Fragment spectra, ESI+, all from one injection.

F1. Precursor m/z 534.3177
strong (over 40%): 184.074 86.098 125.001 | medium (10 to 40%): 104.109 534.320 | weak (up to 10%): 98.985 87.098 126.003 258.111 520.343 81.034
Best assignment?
A weak lead: PC 18:2, C26H48NO8P, [M+H]+. RT = 181 s.
Peak formulas, by exact mass: 534.320: precursor; 258.111: C8H21NO6P+; 184.074: C5H15NO4P+; 125.001: C2H6O4P+; 104.109: C5H14NO+; 98.985: H4O4P+; 86.098: C5H12N+; 81.034: C5H5O+

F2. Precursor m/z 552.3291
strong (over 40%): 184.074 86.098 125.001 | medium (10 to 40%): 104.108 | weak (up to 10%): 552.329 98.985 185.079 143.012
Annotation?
A weak lead: PC 18:1;O, C26H50NO9P, [M+H]+. RT = 164 s.
Peak formulas, by exact mass: 552.329: precursor; 184.074: C5H15NO4P+; 143.012: C2H8O5P+; 125.001: C2H6O4P+; 104.108: C5H14NO+; 98.985: H4O4P+; 86.098: C5H12N+

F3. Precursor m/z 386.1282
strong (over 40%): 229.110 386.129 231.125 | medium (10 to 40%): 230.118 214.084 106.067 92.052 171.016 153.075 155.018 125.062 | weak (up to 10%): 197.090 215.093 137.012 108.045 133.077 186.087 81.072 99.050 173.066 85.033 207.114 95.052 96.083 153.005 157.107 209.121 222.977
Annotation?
C18H20N5O3S+; most likely C18H19N5O3S as [M+H]+. No structure assigned. RT = 183 s.
Peak formulas, by exact mass: 386.129: precursor; 230.118: C14H16NO2+; 229.110: C12H13N4O+; 207.114: C11H15N2O2+; 173.066: C8H13O2S+; 155.018: C7H7O2S+; 153.075: C9H13S+; 153.005: C4HN4O3+; 133.077: C8H9N2+; 125.062: C7H9O2+; 108.045: C6H6NO+; 106.067: C7H8N+; 96.083: C6H10N+; 95.052: C6H7O+; 92.052: C6H6N+; 81.072: C6H9+
Ranked candidates for C18H19N5O3S [M+H]+: COc1ccc(C)c(Nc2nccnc2NS(=O)(=O)c2cccc(N)c2)c1: 0.22; Nc1ccc(S(=O)(=O)Nc2nc3ccccc3nc2N2CCOCC2)cc1: 0.07; none of these: 0.71

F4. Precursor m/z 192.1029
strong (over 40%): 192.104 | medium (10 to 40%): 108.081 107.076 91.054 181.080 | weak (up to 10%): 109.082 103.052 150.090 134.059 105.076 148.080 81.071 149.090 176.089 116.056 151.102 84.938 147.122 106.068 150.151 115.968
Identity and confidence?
Tentative composition C11H14NO2+. RT = 146 s

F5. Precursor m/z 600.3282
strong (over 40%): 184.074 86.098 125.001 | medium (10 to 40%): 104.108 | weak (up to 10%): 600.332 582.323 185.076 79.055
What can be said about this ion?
C30H51NO9P+; most likely C30H50NO9P as [M+H]+. No structure assigned. Class: Glycerophospholipids. RT = 172 s.
Peak formulas, by exact mass: 600.332: precursor; 582.323: C30H49NO8P+ (loss of H2O); 184.074: C5H15NO4P+; 125.001: C2H6O4P+; 104.108: C5H14NO+; 86.098: C5H12N+; 79.055: C6H7+

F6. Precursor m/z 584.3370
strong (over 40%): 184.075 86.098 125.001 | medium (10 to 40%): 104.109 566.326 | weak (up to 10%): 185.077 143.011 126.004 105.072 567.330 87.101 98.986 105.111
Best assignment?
A weak lead: LPC 22:6;O, C30H50NO8P, [M+H]+. RT = 177 s.
Peak formulas, by exact mass: 566.326: C30H49NO7P+ (loss of H2O); 184.075: C5H15NO4P+; 143.011: C2H8O5P+; 125.001: C2H6O4P+; 105.072: C8H9+; 104.109: C5H14NO+; 98.986: H4O4P+; 86.098: C5H12N+

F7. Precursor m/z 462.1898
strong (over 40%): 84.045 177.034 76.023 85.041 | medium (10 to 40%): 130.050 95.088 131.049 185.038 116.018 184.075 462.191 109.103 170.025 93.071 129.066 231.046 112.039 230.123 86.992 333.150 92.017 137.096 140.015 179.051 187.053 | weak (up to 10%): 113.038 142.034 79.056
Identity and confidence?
C19H32N3O8S+; most likely C19H31N3O8S as [M+H]+. No structure assigned. Class: Carboxylic acids and derivatives. RT = 149 s.
Peak formulas, by exact mass: 462.191: precursor; 333.150: C14H25N2O5S+; 230.123: C11H20NO2S+; 187.053: C10H7N2O2+; 131.049: C9H7O+; 130.050: C5H8NO3+; 129.066: C5H9N2O2+; 116.018: C4H6NOS+; 113.038: C9H5+; 112.039: C5H6NO2+; 109.103: C8H13+; 95.088: C7H11+; 93.071: C7H9+; 92.017: C2H6NOS+; 86.992: C3H3OS+; 85.041: C3H5N2O+; 84.045: C4H6NO+; 79.056: C6H7+; 76.023: C2H6NS+

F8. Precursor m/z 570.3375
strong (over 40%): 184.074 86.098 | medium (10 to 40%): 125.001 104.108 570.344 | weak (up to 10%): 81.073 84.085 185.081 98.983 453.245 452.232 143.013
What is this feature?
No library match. Formula: undetermined. Small ions: 104.108 C5H14NO+, 86.098 C5H12N+. Often a marker: 104.108 (choline); isomers are possible. RT = 152 s

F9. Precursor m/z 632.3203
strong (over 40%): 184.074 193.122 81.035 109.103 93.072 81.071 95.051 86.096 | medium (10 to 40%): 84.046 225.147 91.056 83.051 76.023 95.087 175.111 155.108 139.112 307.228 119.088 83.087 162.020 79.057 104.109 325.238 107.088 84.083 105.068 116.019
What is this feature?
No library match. Formula: undetermined. Small ions: 109.103 C8H13+, 107.088 C8H11+, 104.109 C5H14NO+, 93.072 C7H9+, 86.096 C5H12N+, 84.083 C5H10N+, 83.087 C6H11+, 81.071 C6H9+. Often a marker: 104.109 (choline), 84.083 (lysine or pipecolate immonium); isomers are possible. RT = 171 s

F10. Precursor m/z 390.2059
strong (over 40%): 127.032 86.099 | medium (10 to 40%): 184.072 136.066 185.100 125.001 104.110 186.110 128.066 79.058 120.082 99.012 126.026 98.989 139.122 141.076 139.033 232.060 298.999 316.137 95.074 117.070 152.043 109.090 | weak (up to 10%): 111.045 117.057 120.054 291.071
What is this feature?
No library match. Formula: undetermined. Small ions: 104.110 C5H14NO+, 86.099 C5H12N+. Often a marker: 104.110 (choline); isomers are possible. RT = 146 s

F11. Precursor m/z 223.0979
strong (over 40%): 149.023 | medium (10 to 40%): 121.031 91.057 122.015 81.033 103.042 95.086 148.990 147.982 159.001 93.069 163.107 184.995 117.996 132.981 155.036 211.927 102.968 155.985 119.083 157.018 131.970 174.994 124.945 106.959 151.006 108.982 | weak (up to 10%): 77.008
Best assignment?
Tentative composition C12H15O4+. Some main peaks are unassigned, so the spectrum may be mixed. RT = 184 s

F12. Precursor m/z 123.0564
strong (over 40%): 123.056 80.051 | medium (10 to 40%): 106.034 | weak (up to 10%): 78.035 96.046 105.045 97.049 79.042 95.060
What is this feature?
Likely Nicotinamide, NC(=O)c1cccnc1 (C6H6N2O, [M+H]+). Class: Pyridines and derivatives. RT = 170 s.
Peak formulas, by exact mass: 123.056: precursor; 105.045: C6H5N2+ (loss of H2O); 96.046: C5H6NO+ (loss of HCN); 95.060: C5H7N2+ (loss of CO); 80.051: C5H6N+ (loss of HNCO); 78.035: C5H4N+ (loss of CH3NO)
Ranked candidates for C6H6N2O [M+H]+: Nicotinamide, NC(=O)c1cccnc1: 0.89; none of these: 0.11

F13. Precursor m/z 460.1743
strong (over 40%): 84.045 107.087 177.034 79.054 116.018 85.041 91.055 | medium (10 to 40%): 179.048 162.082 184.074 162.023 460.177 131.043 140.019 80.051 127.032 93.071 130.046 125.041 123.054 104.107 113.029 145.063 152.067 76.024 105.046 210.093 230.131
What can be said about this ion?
Tentative composition C18H32NNaO9P+. Another ion of the same compound would help confirm this. RT = 147 s.
Peak formulas, by exact mass: 460.177: precursor; 145.063: C8H10NaO+; 140.019: C2H6NO6+; 107.087: C8H11+; 104.107: C5H14NO+; 93.071: C7H9+; 91.055: C7H7+; 84.045: C4H6NO+; 80.051: C5H6N+

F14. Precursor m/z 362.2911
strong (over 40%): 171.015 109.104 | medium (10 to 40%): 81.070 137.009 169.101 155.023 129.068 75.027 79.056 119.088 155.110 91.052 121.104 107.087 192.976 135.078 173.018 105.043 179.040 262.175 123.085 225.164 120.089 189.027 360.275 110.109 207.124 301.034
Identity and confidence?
Tentative composition C19H40NO5+. A better scan would help confirm this. RT = 183 s

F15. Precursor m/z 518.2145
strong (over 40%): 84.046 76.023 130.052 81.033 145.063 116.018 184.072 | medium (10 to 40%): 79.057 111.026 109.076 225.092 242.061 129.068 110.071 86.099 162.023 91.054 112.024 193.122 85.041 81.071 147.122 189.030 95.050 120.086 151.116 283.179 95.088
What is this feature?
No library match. Formula: undetermined. Small ions: 95.088 C7H11+, 85.041 C3H5N2O+, 84.046 C4H6NO+, 81.071 C6H9+, 79.057 C6H7+. Often a marker: 84.046 (glutamate or glutamine fragment); isomers are possible. RT = 148 s

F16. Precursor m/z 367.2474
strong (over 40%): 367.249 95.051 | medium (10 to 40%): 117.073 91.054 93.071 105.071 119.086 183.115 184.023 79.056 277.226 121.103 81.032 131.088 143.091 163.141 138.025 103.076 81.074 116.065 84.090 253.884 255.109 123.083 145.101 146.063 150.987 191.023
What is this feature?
Tentative composition C21H35O5+. A better scan would help confirm this. RT = 182 s

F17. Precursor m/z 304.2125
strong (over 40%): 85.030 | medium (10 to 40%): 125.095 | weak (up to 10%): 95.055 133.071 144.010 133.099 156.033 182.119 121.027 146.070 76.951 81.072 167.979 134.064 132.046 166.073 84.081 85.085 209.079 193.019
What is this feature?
The ion is C15H30NO5+. Class: Fatty Acyls. A better scan would help confirm this. RT = 147 s.
Peak formulas, by exact mass: 166.073: C5H12NO5+; 132.046: C8H6NO+; 85.030: C4H5O2+; 84.081: C5H10N+; 81.072: C6H9+

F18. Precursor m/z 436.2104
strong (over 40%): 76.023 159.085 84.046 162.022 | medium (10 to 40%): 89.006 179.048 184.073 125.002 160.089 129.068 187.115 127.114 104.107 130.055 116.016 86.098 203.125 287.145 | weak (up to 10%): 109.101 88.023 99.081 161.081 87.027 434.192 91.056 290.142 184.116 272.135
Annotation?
C18H34N3O7S+; most likely C18H33N3O7S as [M+H]+. No structure assigned. Class: Carboxylic acids and derivatives. RT = 148 s.
Peak formulas, by exact mass: 272.135: C13H22NO3S+; 203.125: C9H19N2OS+; 184.116: C10H18NS+; 184.073: C7H10N3O3+; 179.048: C8H7N2O3+; 162.022: C5H8NO3S+; 159.085: C8H15OS+; 129.068: C5H9N2O2+; 127.114: C8H15O+; 116.016: C4H6NOS+; 109.101: C8H13+; 104.107: C5H14NO+; 99.081: C6H11O+; 91.056: C7H7+; 89.006: C3H5OS+; 88.023: C3H6NS+; 87.027: C4H7S+; 86.098: C5H12N+; 84.046: C4H6NO+; 76.023: C2H6NS+
Ranked candidates for C18H33N3O7S [M+H]+: NC(CCC(=O)NC(CSCCCCCCCCO)C(=O)NCC(=O)O)C(=O)O (in silico): 0.07; CCCCCC(O)CCSCC(NC(=O)CCC(N)C(=O)O)C(=O)NCC(=O)O (in silico): 0.03; none of these: 0.90

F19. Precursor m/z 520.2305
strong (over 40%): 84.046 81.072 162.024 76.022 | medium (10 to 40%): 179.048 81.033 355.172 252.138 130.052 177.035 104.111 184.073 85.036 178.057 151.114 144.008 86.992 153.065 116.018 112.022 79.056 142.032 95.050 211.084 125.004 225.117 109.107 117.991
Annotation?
Tentative composition C22H38N3O9S+. Another ion of the same compound would help confirm this. RT = 147 s.
Peak formulas, by exact mass: 225.117: C9H21O4S+; 211.084: C7H15O7+; 184.073: C7H10N3O3+; 162.024: C5H8NO3S+; 151.114: C10H15O+; 142.032: C6H8NOS+; 130.052: C5H8NO3+; 116.018: C4H6NOS+; 112.022: C5H6NS+; 95.050: C6H7O+; 86.992: C3H3OS+; 84.046: C4H6NO+; 81.072: C6H9+; 81.033: C5H5O+; 79.056: C6H7+; 76.022: C2H6NS+

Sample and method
Sample origin: Mus musculus
Acquired on: maXis
Health: uninfected control
Material: heart tissue
Project: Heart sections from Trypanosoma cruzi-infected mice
